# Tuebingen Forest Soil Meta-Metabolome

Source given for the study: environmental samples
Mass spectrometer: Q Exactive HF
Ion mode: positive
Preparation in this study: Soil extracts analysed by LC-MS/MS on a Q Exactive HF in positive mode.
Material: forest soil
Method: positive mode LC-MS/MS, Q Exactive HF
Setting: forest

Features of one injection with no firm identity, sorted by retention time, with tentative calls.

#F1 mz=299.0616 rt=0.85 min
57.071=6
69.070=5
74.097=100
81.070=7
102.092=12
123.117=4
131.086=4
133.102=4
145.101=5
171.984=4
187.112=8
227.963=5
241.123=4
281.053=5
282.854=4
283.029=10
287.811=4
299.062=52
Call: Fragments with one fitting formula: 81.070 C6H9+, 69.070 C5H9+. Formula candidates: C13H16ClN2O2S+, score 0.08.

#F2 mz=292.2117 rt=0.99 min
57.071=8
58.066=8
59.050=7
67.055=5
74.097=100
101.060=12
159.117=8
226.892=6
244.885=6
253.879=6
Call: Ion formula probably C14H30NO5+. (p = 0.77)

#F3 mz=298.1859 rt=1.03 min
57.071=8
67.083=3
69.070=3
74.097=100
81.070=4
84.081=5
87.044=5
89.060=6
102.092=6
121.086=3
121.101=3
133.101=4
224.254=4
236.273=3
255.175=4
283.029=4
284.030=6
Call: Ion formula probably C12H28NO7+. (p = 0.60)

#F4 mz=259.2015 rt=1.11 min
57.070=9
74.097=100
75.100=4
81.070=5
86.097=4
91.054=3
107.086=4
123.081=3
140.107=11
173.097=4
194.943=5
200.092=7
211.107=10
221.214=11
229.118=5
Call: Ion formula probably C13H27N2O3+. (p = 0.63)

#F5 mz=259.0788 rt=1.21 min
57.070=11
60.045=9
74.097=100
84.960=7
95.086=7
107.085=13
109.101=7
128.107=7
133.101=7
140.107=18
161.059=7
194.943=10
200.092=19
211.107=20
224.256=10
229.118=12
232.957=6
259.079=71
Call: Fragments with one fitting formula: 107.085 C8H11+, 95.086 C7H11+.

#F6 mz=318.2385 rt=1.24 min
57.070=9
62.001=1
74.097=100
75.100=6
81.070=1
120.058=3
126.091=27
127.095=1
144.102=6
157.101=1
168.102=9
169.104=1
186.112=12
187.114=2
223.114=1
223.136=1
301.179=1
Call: Fragments with one fitting formula: 144.102 C7H14NO2+, 126.091 C7H12NO+, 74.097 C4H12N+. Formula candidates: C15H32N3O4+, score 0.71. The first would be C15H31N3O4 as [M+H]+.

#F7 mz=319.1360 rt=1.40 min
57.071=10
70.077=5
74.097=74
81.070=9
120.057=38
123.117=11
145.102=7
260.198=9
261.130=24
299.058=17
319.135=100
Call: Composition C12H24NaO8+; not identified further. Another ion of the same compound would help confirm this.

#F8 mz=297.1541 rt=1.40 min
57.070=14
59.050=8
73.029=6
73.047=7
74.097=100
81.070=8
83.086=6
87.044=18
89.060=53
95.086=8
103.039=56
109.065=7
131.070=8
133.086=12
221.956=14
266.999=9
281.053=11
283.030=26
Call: C12H25O8+; most likely C12H24O8 as [M+H]+. No structure assigned. (p = 0.89)

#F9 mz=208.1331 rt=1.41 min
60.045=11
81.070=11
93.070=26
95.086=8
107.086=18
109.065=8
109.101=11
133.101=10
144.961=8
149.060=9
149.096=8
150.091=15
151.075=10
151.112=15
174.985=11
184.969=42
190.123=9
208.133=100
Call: Losses from the precursor: H2O to 190.123, C3H9N to 149.060. Ion formula probably C12H18NO2+. This scan alone may not settle the call. (p = 0.82)

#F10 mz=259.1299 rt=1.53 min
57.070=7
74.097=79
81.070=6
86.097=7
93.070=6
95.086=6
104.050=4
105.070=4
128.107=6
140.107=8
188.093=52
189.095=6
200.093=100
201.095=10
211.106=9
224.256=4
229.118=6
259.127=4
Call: Fragments with one fitting formula: 140.107 C8H14NO+, 95.086 C7H11+, 86.097 C5H12N+, 81.070 C6H9+, 74.097 C4H12N+.

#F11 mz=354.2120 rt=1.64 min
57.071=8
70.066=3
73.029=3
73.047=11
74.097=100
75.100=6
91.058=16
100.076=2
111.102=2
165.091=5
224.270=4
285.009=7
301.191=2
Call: Ion formula probably C15H32NO8+. Another ion of the same compound would help confirm this. (p = 0.60)

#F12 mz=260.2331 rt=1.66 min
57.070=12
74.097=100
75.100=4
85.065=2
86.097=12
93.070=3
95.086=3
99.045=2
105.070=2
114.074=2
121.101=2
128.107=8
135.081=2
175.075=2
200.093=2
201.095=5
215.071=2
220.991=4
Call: Fragments with one fitting formula: 128.107 C7H14NO+, 86.097 C5H12N+, 74.097 C4H12N+. Formula candidates: C13H30N3O2+, score 0.40.

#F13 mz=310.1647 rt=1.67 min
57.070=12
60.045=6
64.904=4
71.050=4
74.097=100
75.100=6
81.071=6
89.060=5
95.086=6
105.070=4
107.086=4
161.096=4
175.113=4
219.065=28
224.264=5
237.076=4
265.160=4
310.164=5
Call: Ion formula probably C16H24NO5+. The call may need more than this one scan. (p = 0.56)

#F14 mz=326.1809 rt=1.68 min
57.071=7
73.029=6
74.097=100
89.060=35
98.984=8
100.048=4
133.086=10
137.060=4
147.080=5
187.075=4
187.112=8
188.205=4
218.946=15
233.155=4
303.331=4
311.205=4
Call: Fragments with one fitting formula: 89.060 C4H9O2+, 74.097 C4H12N+, 73.029 C3H5O2+. Formula candidates: C13H28NO8+, score 0.70.

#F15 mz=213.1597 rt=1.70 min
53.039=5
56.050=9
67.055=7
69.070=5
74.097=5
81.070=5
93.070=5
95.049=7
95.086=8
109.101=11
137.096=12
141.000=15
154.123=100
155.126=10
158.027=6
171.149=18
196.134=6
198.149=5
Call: Losses from the precursor: C2H2O to 171.149. Ion formula probably C11H21N2O2+. (p = 0.84)

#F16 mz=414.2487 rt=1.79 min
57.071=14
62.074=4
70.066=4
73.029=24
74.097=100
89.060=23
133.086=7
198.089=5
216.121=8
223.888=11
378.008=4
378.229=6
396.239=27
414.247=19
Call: Losses from the precursor: H2O to 396.239. Fragments with one fitting formula: 89.060 C4H9O2+.

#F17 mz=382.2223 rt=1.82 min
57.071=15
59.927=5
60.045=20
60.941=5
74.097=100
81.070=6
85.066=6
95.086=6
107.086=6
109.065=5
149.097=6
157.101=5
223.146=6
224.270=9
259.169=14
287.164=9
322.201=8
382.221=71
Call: Fragments with one fitting formula: 157.101 C12H13+, 109.065 C7H9O+, 107.086 C8H11+, 95.086 C7H11+, 81.070 C6H9+.

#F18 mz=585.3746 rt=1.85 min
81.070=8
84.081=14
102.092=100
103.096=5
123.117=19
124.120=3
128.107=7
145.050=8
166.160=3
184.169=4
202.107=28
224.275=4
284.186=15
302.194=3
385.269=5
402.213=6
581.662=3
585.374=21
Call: Ion formula probably C30H53N2O9+. (p = 0.69).
Candidates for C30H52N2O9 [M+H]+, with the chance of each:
- 10% CC1(C)CC(OC(=O)CCC(=O)OC2CC(C)(C)N(CCOC(=O)CCC(=O)O)C(C)(C)C2)CC(C)(C)N1CCO (in silico)
- 90% none of these

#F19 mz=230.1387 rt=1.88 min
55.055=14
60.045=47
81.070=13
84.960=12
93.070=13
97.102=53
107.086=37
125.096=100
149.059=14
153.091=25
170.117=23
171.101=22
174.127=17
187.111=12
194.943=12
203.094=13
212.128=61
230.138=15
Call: Losses from the precursor: H2O to 212.128, C2H4O2 to 170.117. Ion formula probably C11H20NO4+. (p = 0.87)

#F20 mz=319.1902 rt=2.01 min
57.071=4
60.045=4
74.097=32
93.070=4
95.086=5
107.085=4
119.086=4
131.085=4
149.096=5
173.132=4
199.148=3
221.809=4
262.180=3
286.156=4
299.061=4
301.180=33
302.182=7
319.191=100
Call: Losses from the precursor: H2O to 301.180. C19H27O4+; most likely C19H26O4 as [M+H]+. No structure assigned. (p = 0.71).
Candidates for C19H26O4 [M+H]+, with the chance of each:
- 25% CC12CCC3(O)C(CCC4=C(O)C(=O)CCC43C)C1CCC2=O
- 4% CC12CCC3C(CC(=O)C4(O)CC5OC5CC34C)C1CCC2=O
- 71% none of these

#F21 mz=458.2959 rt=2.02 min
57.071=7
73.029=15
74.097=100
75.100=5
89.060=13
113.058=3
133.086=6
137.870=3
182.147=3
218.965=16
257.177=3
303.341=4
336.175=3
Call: Fragments with one fitting formula: 89.060 C4H9O2+, 73.029 C3H5O2+.

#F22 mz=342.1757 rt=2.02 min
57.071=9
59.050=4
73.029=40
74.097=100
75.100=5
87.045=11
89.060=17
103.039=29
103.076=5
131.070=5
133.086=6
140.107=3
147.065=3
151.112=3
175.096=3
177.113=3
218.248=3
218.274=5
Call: Ion formula probably C13H28NO9+. (p = 0.54)

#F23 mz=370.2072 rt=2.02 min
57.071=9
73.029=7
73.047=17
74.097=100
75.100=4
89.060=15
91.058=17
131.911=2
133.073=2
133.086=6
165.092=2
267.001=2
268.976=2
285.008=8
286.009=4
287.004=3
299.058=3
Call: Fragments with one fitting formula: 89.060 C4H9O2+, 74.097 C4H12N+, 73.029 C3H5O2+. Formula candidates: C15H32NO9+, score 0.39.

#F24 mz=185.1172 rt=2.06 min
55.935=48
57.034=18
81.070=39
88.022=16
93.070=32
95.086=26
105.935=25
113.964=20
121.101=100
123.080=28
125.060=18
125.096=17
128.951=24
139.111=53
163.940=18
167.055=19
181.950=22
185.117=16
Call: Losses from the precursor: CH2O2 to 139.111, C2H4O2 to 125.096. C10H17O3+; most likely C10H16O3 as [M+H]+. No structure assigned. (p = 0.79)

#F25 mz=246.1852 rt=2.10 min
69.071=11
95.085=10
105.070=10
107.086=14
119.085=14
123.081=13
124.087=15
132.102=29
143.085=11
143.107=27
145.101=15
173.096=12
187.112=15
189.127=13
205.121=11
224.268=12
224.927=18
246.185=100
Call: Losses from the precursor: C3H9N to 187.112. Ion formula probably C16H24NO+. (p = 0.80)
